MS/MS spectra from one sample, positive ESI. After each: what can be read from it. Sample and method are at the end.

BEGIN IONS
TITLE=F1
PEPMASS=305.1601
137.060 48 C8H9O2+
138.066 3
181.058 2
305.160 100 C12H26NaO7+ precursor
END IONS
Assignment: Likely Hexaethylene glycol, OCCOCCOCCOCCOCCOCCO (C12H26O7, [M+Na]+). Another ion of the same compound would help confirm this. Estimated probability 0.71. Retention 2.0 min.

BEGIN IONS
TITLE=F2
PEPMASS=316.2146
105.034 34 C7H5O+
149.061 100 C9H9O2+
150.065 13
159.066 13 C7H11O4+
216.124 25 C10H18NO4+
316.213 10 C16H30NO5+ precursor
END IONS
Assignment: C16H30NO5+; most likely C16H29NO5 as [M+H]+. No structure assigned. A better scan would help confirm this. Estimated probability 0.74. Retention 1.5 min.
Ranked candidates for C16H29NO5 [M+H]+: COC(=O)CCC(=O)OCCN1C(C)(C)CC(O)CC1(C)C 0.29; C=C(CC(=O)OC)OOCCN1C(C)(C)CC(O)CC1(C)C 0.05; COC(=O)CCC(=O)OCCN1C(C)(C)CCC(O)C1(C)C 0.03; not listed 0.63

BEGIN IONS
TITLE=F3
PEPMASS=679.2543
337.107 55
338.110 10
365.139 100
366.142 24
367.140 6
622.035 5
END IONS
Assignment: Ranked ion formulas (unconfirmed): C40H39O10+, score 0.11. Retention 1.4 min.

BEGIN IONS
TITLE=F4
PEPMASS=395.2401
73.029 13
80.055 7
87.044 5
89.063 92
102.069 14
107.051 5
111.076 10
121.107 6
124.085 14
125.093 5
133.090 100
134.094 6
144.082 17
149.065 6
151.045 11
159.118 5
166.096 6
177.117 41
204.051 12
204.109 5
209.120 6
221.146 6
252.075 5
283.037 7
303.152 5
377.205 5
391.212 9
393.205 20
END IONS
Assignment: Low-mass fragments fit 87.044 C4H7O2+, 73.029 C3H5O2+. Retention 3.7 min.

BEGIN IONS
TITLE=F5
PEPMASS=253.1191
97.064 11 C6H9O+
105.035 5 C7H5O+
121.041 34 C6H5N2O+
123.056 5 C6H7N2O+
139.050 100 C6H7N2O2+
140.053 6
144.996 6
163.076 6 C10H11O2+
177.070 6
253.119 25 C12H17N2O4+ precursor
END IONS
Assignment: C12H17N2O4+; most likely C12H16N2O4 as [M+H]+. No structure assigned. A better scan would help confirm this. Estimated probability 0.82. Retention 0.5 min.

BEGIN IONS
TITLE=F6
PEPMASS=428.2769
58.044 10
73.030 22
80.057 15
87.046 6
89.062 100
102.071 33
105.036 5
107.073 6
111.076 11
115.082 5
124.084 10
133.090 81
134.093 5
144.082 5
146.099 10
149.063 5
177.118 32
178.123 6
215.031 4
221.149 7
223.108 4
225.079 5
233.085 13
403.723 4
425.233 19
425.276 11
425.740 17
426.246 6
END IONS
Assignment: Low-mass fragments fit 87.046 C4H7O2+, 73.030 C3H5O2+. Retention 3.8 min.

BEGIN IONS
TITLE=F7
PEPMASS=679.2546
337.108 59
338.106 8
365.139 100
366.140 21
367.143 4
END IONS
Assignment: Ranked ion formulas (unconfirmed): C40H39O10+, score 0.16. Retention 1.5 min.

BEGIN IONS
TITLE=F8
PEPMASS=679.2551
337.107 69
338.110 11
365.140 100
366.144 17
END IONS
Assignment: Ranked ion formulas (unconfirmed): C40H39O10+, score 0.10. Retention 2.1 min.

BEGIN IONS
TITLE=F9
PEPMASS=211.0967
95.049 10 C6H7O+
105.034 100 C7H5O+ benzoyl
106.038 8
149.061 57 C9H9O2+
150.064 5
END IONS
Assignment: Likely 2-(2-Hydroxyethoxy)ethyl benzoate, O=C(OCCOCCO)c1ccccc1 (C11H14O4, [M+H]+). Estimated probability 0.75. Retention 0.6 min.
Ranked candidates for C11H14O4 [M+H]+: 2-(2-Hydroxyethoxy)ethyl benzoate, O=C(OCCOCCO)c1ccccc1 0.75; not listed 0.25

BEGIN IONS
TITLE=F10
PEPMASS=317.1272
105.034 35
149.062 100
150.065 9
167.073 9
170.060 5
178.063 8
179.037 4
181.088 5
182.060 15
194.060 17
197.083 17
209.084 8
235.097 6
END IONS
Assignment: Ion formula probably C18H19O5+. What was isolated is the M+2 isotope of that ion. Retention 2.5 min.

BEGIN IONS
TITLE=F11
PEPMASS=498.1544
133.050 7 C5H9O4+
153.055 24 C8H9O3+
167.068 5
183.068 5
185.084 100
186.085 9
194.062 8
197.084 8
202.047 5
209.082 11
227.096 13 C8H19O5S+
251.131 11
259.062 6
261.117 6 C12H21O4S+
268.073 8
283.154 13
285.070 4
317.086 5
471.115 6
END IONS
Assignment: Ion formula probably C19H29N3NaO9S+. Another ion of the same compound would help confirm this. Estimated probability 0.74. Retention 2.5 min.

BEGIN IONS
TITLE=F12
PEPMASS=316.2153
102.092 27 C5H12NO+
105.035 44 C7H5O+
123.119 9 C9H15+
149.061 100 C9H9O2+
150.064 9
316.216 8
END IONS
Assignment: C16H30NO5+; most likely C16H29NO5 as [M+H]+. No structure assigned. A better scan would help confirm this. Estimated probability 0.80. Retention 2.3 min.
Ranked candidates for C16H29NO5 [M+H]+: COC(=O)CCC(=O)OCCN1C(C)(C)CC(O)CC1(C)C 0.09; CC1(C)CC(OC(=O)CCCC(=O)O)CC(C)(C)N1CCO (in silico) 0.03; not listed 0.88

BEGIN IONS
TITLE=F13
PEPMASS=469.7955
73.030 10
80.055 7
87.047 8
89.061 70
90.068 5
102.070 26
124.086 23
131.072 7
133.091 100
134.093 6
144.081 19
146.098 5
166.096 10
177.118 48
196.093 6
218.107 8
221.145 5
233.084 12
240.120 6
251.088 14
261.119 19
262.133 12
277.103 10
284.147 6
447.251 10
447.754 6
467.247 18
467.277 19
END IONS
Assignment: Low-mass fragments fit 89.061 C4H9O2+, 73.030 C3H5O2+. Commonly read as 89.061 (polyethylene glycol unit), though other structures fit. Retention 3.8 min.

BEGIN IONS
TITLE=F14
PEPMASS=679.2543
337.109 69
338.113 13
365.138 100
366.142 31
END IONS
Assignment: Ranked ion formulas (unconfirmed): C40H39O10+, score 0.11. Retention 2.2 min.

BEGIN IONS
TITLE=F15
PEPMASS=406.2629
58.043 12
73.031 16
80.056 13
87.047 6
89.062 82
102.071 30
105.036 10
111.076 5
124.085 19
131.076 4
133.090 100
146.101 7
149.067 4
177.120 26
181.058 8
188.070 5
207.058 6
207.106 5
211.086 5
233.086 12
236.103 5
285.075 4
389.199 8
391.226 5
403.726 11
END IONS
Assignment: Ion formula probably C23H36NO5+. A better scan would help confirm this. Much of the strong signal is not assigned to this ion. Retention 3.7 min.

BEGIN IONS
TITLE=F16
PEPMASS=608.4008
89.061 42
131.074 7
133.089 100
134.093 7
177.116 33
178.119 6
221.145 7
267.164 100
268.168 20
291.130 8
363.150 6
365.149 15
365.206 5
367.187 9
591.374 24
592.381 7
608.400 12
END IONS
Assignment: Neutral losses: NH3 to 591.374. Low-mass fragments fit 89.061 C4H9O2+. Commonly read as 89.061 (polyethylene glycol unit), though other structures fit. Ranked ion formulas (unconfirmed): C30H58NO11+, score 0.11. Retention 3.4 min.

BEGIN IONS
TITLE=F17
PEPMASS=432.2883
89.060 56
133.056 5
133.088 100
134.090 9
139.043 4
177.116 28
178.120 4
213.046 6
221.142 5
231.064 8 C13H11O4+
249.069 11
371.233 5 C22H31N2O3+
415.260 25 C24H35N2O4+
416.254 4 C23H34N3O4+
END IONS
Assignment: Ion formula probably C24H38N3O4+. A better scan would help confirm this. Estimated probability 0.68. Retention 3.0 min.

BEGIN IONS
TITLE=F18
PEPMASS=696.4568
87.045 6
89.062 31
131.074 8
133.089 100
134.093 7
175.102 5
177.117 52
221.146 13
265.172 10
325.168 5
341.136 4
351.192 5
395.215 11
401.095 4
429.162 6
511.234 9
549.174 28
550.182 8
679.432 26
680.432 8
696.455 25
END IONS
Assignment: Neutral losses: NH3 to 679.432. Low-mass fragments fit 87.045 C4H7O2+. Retention 3.6 min.

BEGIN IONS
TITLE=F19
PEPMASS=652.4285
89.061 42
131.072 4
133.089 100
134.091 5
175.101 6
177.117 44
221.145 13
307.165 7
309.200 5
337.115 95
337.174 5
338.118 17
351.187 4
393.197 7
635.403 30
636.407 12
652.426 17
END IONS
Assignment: Neutral losses: NH3 to 635.403. Low-mass fragments fit 89.061 C4H9O2+. Commonly read as 89.061 (polyethylene glycol unit), though other structures fit. Retention 3.5 min.

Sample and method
Organism: Homo sapiens
Instrument: maXis
Preparation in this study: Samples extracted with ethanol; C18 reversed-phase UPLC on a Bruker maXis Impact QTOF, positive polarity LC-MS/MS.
Run details: clinical group: healthy late preterm infant; material: skin swab; method: C18 RP-UPLC maXis Impact positive mode
